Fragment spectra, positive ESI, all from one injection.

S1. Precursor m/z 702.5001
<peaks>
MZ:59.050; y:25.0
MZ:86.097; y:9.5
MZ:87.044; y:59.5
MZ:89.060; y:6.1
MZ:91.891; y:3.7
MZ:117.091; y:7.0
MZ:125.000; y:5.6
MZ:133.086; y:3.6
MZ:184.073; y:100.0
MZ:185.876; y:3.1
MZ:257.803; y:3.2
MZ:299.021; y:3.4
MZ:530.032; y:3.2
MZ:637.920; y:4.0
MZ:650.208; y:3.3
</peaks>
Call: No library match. No confident formula. Low-mass fragments fit 117.091 C6H13O2+, 89.060 C4H9O2+, 87.044 C4H7O2+, 86.097 C5H12N+, 59.050 C3H7O+. RT 5.1 min.

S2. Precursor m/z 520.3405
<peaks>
MZ:59.050; y:12.8; annotation:C3H7O+
MZ:79.040; y:4.6; annotation:C2H7O3+
MZ:82.880; y:3.7
MZ:86.097; y:11.0; annotation:C5H12N+
MZ:91.892; y:7.7
MZ:99.044; y:4.9; annotation:C5H7O2+
MZ:104.107; y:41.8; annotation:C5H14NO+
MZ:146.981; y:4.9
MZ:166.054; y:4.4
MZ:184.073; y:100.0; annotation:C5H15NO4P+
MZ:185.077; y:7.5
MZ:225.851; y:4.4
MZ:228.937; y:4.3
MZ:402.686; y:5.2
MZ:451.667; y:5.6
MZ:456.222; y:4.6
MZ:462.909; y:4.2
</peaks>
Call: Tentatively the lipid LPC 18:2 (C26H50NO7P, [M+H]+). RT 5.0 min.

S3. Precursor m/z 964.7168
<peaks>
MZ:57.034; y:10.8; annotation:C3H5O+
MZ:59.050; y:100.0; annotation:C3H7O+
MZ:60.053; y:3.5
MZ:87.044; y:3.9
MZ:99.080; y:3.4
MZ:115.075; y:9.0; annotation:C6H11O2+
MZ:117.091; y:33.3; annotation:C6H13O2+
MZ:175.133; y:9.2; annotation:C9H19O3+
MZ:233.175; y:5.0; annotation:C12H25O4+
</peaks>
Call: [M+NH4]+ of C48H98O17, probably CC(O)COC(C)COC(C)COC(C)COC(C)COC(C)COC(C)COC(C)COC(C)COC(C)COC(C)COC(C)COC(C)COC(C)COC(C)COC(C)CO. Likely class: Organooxygen compounds. RT 5.7 min.
Candidates for C48H98O17 [M+NH4]+, with the chance of each: CC(O)COC(C)COC(C)COC(C)COC(C)COC(C)COC(C)COC(C)COC(C)COC(C)COC(C)COC(C)COC(C)COC(C)COC(C)COC(C)CO 73% | not listed 27%

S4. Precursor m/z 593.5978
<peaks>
MZ:58.952; y:5.5
MZ:74.897; y:4.7
MZ:91.893; y:19.0
MZ:151.850; y:6.0
MZ:169.851; y:6.1
MZ:181.050; y:25.0
MZ:210.185; y:10.1; annotation:C13H24NO+
MZ:242.118; y:9.1
MZ:244.133; y:17.7
MZ:290.140; y:6.0
MZ:293.326; y:6.2
MZ:309.326; y:27.6; annotation:C20H41N2+
MZ:310.310; y:100.0; annotation:C20H40NO+
MZ:311.314; y:26.2
MZ:327.337; y:16.9; annotation:C20H43N2O+
MZ:549.317; y:7.2
</peaks>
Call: Likely CCCCCCCCCCCCCCCCCC(=O)NCCNC(=O)CCCCCCCCCCCCCCCCC or a close isomer (C38H76N2O2, [M+H]+). Likely class: Fatty Acyls. RT 6.9 min.
Candidates for C38H76N2O2 [M+H]+, with the chance of each: CCCCCCCCCCCCCCCCCC(=O)NCCNC(=O)CCCCCCCCCCCCCCCCC 71% | not listed 29%

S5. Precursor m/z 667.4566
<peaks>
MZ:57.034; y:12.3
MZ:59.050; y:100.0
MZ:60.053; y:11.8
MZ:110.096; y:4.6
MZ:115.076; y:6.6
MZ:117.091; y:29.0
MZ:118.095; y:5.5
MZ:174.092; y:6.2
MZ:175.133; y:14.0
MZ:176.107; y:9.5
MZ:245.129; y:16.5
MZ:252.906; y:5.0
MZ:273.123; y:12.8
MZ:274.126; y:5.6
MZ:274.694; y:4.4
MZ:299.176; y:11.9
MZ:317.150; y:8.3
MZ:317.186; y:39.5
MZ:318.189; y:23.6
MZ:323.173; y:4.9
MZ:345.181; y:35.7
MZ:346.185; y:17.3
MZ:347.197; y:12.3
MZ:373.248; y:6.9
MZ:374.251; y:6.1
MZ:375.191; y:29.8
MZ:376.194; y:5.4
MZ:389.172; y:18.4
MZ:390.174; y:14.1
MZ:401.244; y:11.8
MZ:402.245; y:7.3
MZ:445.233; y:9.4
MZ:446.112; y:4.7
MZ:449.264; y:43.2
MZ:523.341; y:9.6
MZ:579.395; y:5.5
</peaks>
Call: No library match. No confident formula. Low-mass fragments fit 117.091 C6H13O2+, 115.076 C6H11O2+. RT 6.8 min.

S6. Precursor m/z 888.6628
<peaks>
MZ:57.034; y:100.0; annotation:C3H5O+
MZ:59.050; y:30.7; annotation:C3H7O+
MZ:81.070; y:7.4; annotation:C6H9+
MZ:97.065; y:3.5
MZ:99.081; y:17.2; annotation:C6H11O+
MZ:101.096; y:5.5; annotation:C6H13O+
MZ:115.075; y:22.4; annotation:C6H11O2+
MZ:117.091; y:9.0; annotation:C6H13O2+
MZ:157.122; y:50.1; annotation:C9H17O2+
MZ:158.126; y:4.3
MZ:215.165; y:3.8
</peaks>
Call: Best ion formula, uncertain: C45H94NO15+. RT 6.2 min.
Candidates for C45H90O15 [M+NH4]+, with the chance of each: C=CCOC(C)COC(C)COC(C)COC(C)COC(C)COC(C)COC(C)COC(C)COC(C)COC(C)COC(C)COC(C)COC(C)COC(C)CO (in silico) 10% | not listed 90%

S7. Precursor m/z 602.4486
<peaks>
MZ:57.034; y:10.6; annotation:C3H5O+
MZ:59.050; y:100.0; annotation:C3H7O+
MZ:60.053; y:4.1
MZ:87.044; y:3.4
MZ:89.060; y:3.5
MZ:91.892; y:3.7
MZ:103.075; y:4.7; annotation:C5H11O2+
MZ:115.076; y:4.9; annotation:C6H11O2+
MZ:117.091; y:28.7; annotation:C6H13O2+
MZ:175.133; y:12.6; annotation:C9H19O3+
MZ:387.338; y:3.6
MZ:432.715; y:3.1
</peaks>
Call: Likely formula C29H60O11 ([M+NH4]+, ion C29H64NO11+). Likely class: Organooxygen compounds. RT 4.0 min.
Candidates for C29H60O11 [M+NH4]+, with the chance of each: CC(O)COC(C)COC(C)COC(C)COC(C)COC(C)COC(C)COC(C)COC(C)COCCO (in silico) 13% | CC(CO)OCC(C)OCC(C)OCC(C)OCC(C)OCC(C)OCC(C)OCC(C)OCC(C)OCCO (in silico) 9% | CCOCC(O)COC(C)COC(C)COC(C)COC(C)COC(C)COC(C)COC(C)COC(C)CO 4% | not listed 74%

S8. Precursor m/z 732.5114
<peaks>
MZ:59.050; y:100.0; annotation:C3H7O+
MZ:60.053; y:3.3
MZ:77.060; y:3.1
MZ:86.096; y:3.6
MZ:89.060; y:5.6; annotation:C4H9O2+
MZ:91.892; y:5.1
MZ:117.055; y:95.7; annotation:C5H9O3+
MZ:117.091; y:8.5; annotation:C6H13O2+
MZ:118.058; y:5.4
MZ:175.096; y:3.5
MZ:184.073; y:21.2; annotation:C9H12O4+•
</peaks>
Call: Best ion formula, uncertain: C35H74NO14+. RT 4.6 min.
Candidates for C35H70O14 [M+NH4]+, with the chance of each: CC(O)COC(C)COC(C)COC(C)COC(C)COC(C)COC(C)COC(C)COC(C)COC(C)COC(C)COCC(=O)O (in silico) 10% | not listed 90%

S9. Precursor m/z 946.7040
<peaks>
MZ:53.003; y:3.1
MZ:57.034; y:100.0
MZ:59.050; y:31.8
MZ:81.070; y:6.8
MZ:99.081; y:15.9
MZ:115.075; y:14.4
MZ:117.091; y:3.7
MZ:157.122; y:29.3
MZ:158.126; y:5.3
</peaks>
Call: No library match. No confident formula. Low-mass fragments fit 157.122 C9H17O2+, 115.075 C6H11O2+, 99.081 C6H11O+, 81.070 C6H9+, 59.050 C3H7O+, 57.034 C3H5O+. RT 6.4 min.

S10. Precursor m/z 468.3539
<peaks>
MZ:57.034; y:100.0; annotation:C3H5O+
MZ:59.050; y:38.2; annotation:C3H7O+
MZ:65.983; y:6.3
MZ:78.979; y:5.9
MZ:96.057; y:5.9
MZ:97.065; y:6.8; annotation:C6H9O+
MZ:99.081; y:13.8; annotation:C6H11O+
MZ:115.075; y:15.9; annotation:C6H11O2+
MZ:133.087; y:5.7; annotation:C6H13O3+
MZ:157.122; y:48.4; annotation:C9H17O2+
MZ:159.091; y:6.4
MZ:167.020; y:6.2
MZ:181.829; y:6.7
MZ:235.201; y:6.9
MZ:430.416; y:7.2
</peaks>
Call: Likely formula C23H46O8 ([M+NH4]+, ion C23H50NO8+). Likely class: Organooxygen compounds. RT 4.3 min.

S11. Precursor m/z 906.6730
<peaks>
MZ:57.034; y:9.7; annotation:C3H5O+
MZ:59.050; y:100.0; annotation:C3H7O+
MZ:99.080; y:3.9
MZ:115.075; y:7.0; annotation:C6H11O2+
MZ:117.091; y:35.9; annotation:C6H13O2+
MZ:175.133; y:10.8; annotation:C9H19O3+
</peaks>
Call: [M+NH4]+ of C45H92O16, probably CC(O)COC(C)COC(C)COC(C)COC(C)COC(C)COC(C)COC(C)COC(C)COC(C)COC(C)COC(C)COC(C)COC(C)COC(C)CO. Likely class: Organooxygen compounds. RT 5.5 min.
Candidates for C45H92O16 [M+NH4]+, with the chance of each: CC(O)COC(C)COC(C)COC(C)COC(C)COC(C)COC(C)COC(C)COC(C)COC(C)COC(C)COC(C)COC(C)COC(C)COC(C)CO 77% | not listed 23%

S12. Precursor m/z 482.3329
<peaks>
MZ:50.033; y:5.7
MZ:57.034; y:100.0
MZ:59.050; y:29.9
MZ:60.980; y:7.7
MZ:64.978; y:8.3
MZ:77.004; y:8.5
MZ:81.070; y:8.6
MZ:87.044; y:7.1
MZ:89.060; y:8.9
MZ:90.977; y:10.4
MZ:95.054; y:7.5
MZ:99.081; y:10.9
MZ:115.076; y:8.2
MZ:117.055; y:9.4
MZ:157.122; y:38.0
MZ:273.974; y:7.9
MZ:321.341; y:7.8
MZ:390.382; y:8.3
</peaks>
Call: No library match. Formula candidates: C23H48NO9+ (52% of fragment height). If right, neutral C23H44O9, [M+NH4]+. If C23H48NO9+: main product ions: 157.122 C9H17O2+, 117.055 C5H9O3+, 115.076 C6H11O2+, 99.081 C6H11O+, 89.060 C4H9O2+, 87.044 C4H7O2+, 81.070 C6H9+, 59.050 C3H7O+, 57.034 C3H5O+. RT 4.5 min.

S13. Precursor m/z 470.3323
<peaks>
MZ:57.034; y:3.6
MZ:59.050; y:54.2; annotation:C3H7O+
MZ:87.044; y:100.0; annotation:C4H7O2+
MZ:88.048; y:4.4
MZ:91.890; y:6.5
MZ:91.893; y:10.7
MZ:117.091; y:8.7; annotation:C6H13O2+
MZ:119.906; y:3.6
MZ:122.947; y:3.1
MZ:139.988; y:3.8
MZ:145.086; y:5.0; annotation:C7H13O3+
MZ:167.079; y:3.2
MZ:177.061; y:3.2
MZ:273.121; y:4.0
MZ:329.177; y:3.5
MZ:337.350; y:3.2
MZ:383.711; y:4.1
MZ:387.689; y:3.7
</peaks>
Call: Likely formula C22H44O9 ([M+NH4]+, ion C22H48NO9+). This scan alone may not settle the call. RT 4.1 min.

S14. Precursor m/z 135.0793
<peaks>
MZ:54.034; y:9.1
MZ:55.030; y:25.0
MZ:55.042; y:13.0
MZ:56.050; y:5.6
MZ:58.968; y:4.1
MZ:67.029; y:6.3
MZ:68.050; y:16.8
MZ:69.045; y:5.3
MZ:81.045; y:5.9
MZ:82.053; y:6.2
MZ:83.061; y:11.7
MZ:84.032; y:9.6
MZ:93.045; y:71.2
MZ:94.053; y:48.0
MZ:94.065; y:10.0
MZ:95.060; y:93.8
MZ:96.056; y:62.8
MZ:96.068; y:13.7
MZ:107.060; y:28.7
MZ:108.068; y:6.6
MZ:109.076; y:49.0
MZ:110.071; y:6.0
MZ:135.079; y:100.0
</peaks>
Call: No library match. No confident formula. Low-mass fragments fit 107.060 C6H7N2+, 96.056 C4H6N3+, 95.060 C5H7N2+, 94.065 C6H8N+, 93.045 C5H5N2+, 81.045 C4H5N2+, 69.045 C3H5N2+, 68.050 C4H6N+, 67.029 C3H3N2+. RT 7.7 min.

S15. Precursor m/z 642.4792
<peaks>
MZ:53.003; y:4.1; annotation:C3HO+
MZ:53.927; y:3.4
MZ:54.050; y:3.7
MZ:57.034; y:100.0; annotation:C3H5O+
MZ:58.037; y:4.3
MZ:59.050; y:37.8; annotation:C3H7O+
MZ:63.022; y:3.7
MZ:73.968; y:4.1
MZ:81.070; y:5.4; annotation:C6H9+
MZ:87.044; y:5.0; annotation:C4H7O2+
MZ:92.075; y:4.0
MZ:96.936; y:4.8
MZ:97.065; y:5.8; annotation:C6H9O+
MZ:99.080; y:18.8; annotation:C6H11O+
MZ:100.905; y:4.9
MZ:115.075; y:19.4; annotation:C6H11O2+
MZ:117.921; y:4.9
MZ:157.122; y:30.0; annotation:C9H17O2+
MZ:372.202; y:5.6
MZ:399.205; y:5.1
MZ:530.571; y:5.2
MZ:550.764; y:5.1
MZ:605.110; y:5.5
MZ:618.133; y:4.8
</peaks>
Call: Likely formula C32H64O11 ([M+NH4]+, ion C32H68NO11+). Likely class: Organooxygen compounds. RT 5.1 min.
Candidates for C32H64O11 [M+NH4]+, with the chance of each: C=COC(C)COC(C)COC(C)COC(C)COC(C)COC(C)COC(C)COC(C)COC(C)COC(C)CO 30% | C=CCOC(C)COC(C)COC(C)COC(C)COC(C)COC(C)COC(C)COC(C)COC(C)COCCO (in silico) 5% | C=COCC(C)OCC(C)OCC(C)OCC(C)OCC(C)OCC(C)OCC(C)OCC(C)OCC(C)OCC(C)O (in silico) 4% | not listed 61%

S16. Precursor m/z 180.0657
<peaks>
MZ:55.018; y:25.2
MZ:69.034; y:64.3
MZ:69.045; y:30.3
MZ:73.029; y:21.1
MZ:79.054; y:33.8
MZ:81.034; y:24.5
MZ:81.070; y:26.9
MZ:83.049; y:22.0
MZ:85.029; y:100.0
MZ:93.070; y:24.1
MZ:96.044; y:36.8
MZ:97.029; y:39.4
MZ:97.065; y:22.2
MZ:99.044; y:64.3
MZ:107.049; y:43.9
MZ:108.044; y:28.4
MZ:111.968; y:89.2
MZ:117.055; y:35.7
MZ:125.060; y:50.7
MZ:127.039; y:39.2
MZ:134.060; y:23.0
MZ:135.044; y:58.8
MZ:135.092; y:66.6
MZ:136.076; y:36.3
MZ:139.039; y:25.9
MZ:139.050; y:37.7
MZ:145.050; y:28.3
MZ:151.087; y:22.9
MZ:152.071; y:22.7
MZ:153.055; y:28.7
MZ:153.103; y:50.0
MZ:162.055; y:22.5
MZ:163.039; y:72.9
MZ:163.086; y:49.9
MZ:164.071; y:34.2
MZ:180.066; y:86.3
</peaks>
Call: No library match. No confident formula. Mass differences fit NH3 to 163.039, HCN to 153.055, CO2 to 136.076, CH3NO to 135.044. Low-mass fragments fit 153.055 C8H9O3+, 152.071 C8H10NO2+, 139.050 C6H7N2O2+, 139.039 C7H7O3+, 136.076 C8H10NO+, 127.039 C6H7O3+, 125.060 C7H9O2+, 108.044 C6H6NO+, 107.049 C7H7O+, 99.044 C5H7O2+, 97.065 C6H9O+, 97.029 C5H5O2+, 96.044 C5H6NO+, 93.070 C7H9+, 85.029 C4H5O2+, 83.049 C5H7O+, 81.070 C6H9+, 81.034 C5H5O+, 79.054 C6H7+, 73.029 C3H5O2+, 69.045 C3H5N2+, 69.034 C4H5O+. Possible markers: 136.076 (tyrosine immonium). RT 9.0 min.

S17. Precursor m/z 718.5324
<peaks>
MZ:57.034; y:5.8; annotation:C3H5O+
MZ:59.050; y:100.0; annotation:C3H7O+
MZ:65.995; y:4.3
MZ:80.948; y:4.5
MZ:87.044; y:6.0; annotation:C4H7O2+
MZ:88.912; y:4.8
MZ:91.892; y:6.5
MZ:103.075; y:6.2; annotation:C5H11O2+
MZ:115.075; y:5.7; annotation:C6H11O2+
MZ:117.091; y:26.0; annotation:C6H13O2+
MZ:158.099; y:4.9
MZ:175.133; y:11.8; annotation:C9H19O3+
MZ:225.751; y:4.7
MZ:266.962; y:4.8
MZ:321.058; y:5.3
MZ:348.413; y:5.2
MZ:391.437; y:5.3
</peaks>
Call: Likely formula C35H72O13 ([M+NH4]+, ion C35H76NO13+). RT 4.5 min.
Candidates for C35H72O13 [M+NH4]+, with the chance of each: CC(O)COC(C)COC(C)COC(C)COC(C)COC(C)COC(C)COC(C)COC(C)COC(C)COC(C)COCCO (in silico) 11% | CC(CO)OCC(C)OCC(C)OCC(C)OCC(C)OCC(C)OCC(C)OCC(C)OCC(C)OCC(C)OCC(C)OCCO (in silico) 9% | not listed 80%

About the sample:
Species: Homo sapiens
MS platform: Q Exactive
Material: human milk
